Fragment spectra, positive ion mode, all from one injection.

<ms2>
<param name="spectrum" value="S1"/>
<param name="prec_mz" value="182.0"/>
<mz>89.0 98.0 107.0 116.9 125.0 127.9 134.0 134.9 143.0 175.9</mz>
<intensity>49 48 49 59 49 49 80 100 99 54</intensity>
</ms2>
Likely inorganic or metal-containing ion. Confidence 0.65. RT = 148 s

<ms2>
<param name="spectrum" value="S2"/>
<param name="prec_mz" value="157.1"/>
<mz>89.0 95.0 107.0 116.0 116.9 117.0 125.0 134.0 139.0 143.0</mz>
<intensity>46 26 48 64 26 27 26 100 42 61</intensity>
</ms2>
Tentative composition C6H14NaO3+. The call may need more than this one scan. RT = 278 s

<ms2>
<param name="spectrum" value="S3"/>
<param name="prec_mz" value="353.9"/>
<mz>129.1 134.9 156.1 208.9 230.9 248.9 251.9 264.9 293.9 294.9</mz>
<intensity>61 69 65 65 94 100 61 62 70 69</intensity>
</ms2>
Likely inorganic or metal-containing ion. Confidence 0.65. RT = 286 s

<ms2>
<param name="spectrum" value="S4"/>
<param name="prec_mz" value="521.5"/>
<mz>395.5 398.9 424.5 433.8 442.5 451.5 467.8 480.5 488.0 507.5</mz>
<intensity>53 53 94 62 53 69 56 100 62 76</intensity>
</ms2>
Likely inorganic or metal-containing ion. Confidence 0.65. RT = 327 s

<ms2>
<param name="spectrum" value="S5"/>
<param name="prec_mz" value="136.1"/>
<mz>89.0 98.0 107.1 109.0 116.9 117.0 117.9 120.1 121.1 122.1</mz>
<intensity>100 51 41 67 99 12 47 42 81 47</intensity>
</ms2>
Tentative composition C9H14N+. The call may need more than this one scan. RT = 344 s

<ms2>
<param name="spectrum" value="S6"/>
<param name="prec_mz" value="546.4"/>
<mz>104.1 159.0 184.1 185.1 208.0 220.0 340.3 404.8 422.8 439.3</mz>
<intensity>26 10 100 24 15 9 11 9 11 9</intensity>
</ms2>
Tentative composition C28H53NO7P+. Likely class: Glycerophospholipids. Confidence 0.57. RT = 373 s

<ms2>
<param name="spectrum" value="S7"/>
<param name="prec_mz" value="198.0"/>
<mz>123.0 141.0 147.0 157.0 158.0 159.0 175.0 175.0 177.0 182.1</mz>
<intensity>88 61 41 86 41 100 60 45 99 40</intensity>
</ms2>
Likely inorganic or metal-containing ion. Confidence 0.65. RT = 438 s

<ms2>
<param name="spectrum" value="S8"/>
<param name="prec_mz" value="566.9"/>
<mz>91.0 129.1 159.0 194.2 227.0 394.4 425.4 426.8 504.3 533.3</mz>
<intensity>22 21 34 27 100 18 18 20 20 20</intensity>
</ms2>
Likely inorganic or metal-containing ion. Confidence 0.65. RT = 537 s

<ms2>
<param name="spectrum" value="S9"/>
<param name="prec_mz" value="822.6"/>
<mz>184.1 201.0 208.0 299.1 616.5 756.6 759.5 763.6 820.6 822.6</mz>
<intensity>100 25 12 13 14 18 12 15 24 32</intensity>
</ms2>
Tentative composition C48H89NO7P+. RT = 559 s

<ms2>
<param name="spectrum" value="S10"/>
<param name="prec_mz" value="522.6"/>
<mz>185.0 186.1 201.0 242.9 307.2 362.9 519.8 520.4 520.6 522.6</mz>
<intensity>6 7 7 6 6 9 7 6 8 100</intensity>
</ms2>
Likely inorganic or metal-containing ion. Confidence 0.65. RT = 568 s

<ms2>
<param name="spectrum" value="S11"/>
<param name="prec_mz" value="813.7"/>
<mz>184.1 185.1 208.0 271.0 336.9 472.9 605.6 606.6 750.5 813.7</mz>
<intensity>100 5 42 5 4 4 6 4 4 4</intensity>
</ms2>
Tentative composition C47H94N2O6P+. Confidence 0.57. RT = 573 s

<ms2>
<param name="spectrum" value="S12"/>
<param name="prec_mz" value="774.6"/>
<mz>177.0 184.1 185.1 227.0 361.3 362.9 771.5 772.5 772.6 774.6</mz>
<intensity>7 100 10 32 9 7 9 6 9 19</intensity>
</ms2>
Tentatively the lipid PC O-36:1 (C44H88NO7P, [M+H]+). This scan alone may not settle the call. Confidence 0.69. RT = 586 s

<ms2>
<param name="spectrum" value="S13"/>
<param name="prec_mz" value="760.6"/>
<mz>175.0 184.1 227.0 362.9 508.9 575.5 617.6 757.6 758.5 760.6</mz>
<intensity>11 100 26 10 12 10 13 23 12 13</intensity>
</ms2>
Tentatively the lipid PC 34:1 (C42H82NO8P, [M+H]+). This scan alone may not settle the call. Confidence 0.69. RT = 592 s

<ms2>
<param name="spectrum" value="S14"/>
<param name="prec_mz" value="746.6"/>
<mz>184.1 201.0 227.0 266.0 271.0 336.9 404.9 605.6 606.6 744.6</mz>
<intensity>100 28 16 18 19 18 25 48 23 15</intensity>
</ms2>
Tentative composition C41H81NO8P+. RT = 643 s

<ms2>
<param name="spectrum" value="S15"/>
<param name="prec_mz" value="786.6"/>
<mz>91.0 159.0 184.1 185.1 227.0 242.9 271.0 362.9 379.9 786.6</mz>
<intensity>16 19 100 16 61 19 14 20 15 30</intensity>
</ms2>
Tentative composition C44H85NO8P+. RT = 702 s

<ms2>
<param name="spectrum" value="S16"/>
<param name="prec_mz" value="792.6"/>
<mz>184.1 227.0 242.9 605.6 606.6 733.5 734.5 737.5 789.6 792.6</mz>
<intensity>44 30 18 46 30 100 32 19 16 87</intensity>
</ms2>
Tentative composition C46H83NO7P+. This ion alone may not settle the call. RT = 792 s

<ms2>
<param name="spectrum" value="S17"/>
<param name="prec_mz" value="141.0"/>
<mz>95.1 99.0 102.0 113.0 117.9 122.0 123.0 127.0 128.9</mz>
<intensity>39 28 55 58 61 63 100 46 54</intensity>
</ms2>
Likely inorganic or metal-containing ion. Confidence 0.65. RT = 824 s

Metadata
Organism or sample type: Homo sapiens
Instrument: maXis
Method: Bruker maXis qTOF, positive mode, LC-MS/MS
Extract: ethyl acetate then methanol
Material: sputum
Clinical group: cystic fibrosis
Project: CF Sputum Samples Exacerbation Longitudinal
Repository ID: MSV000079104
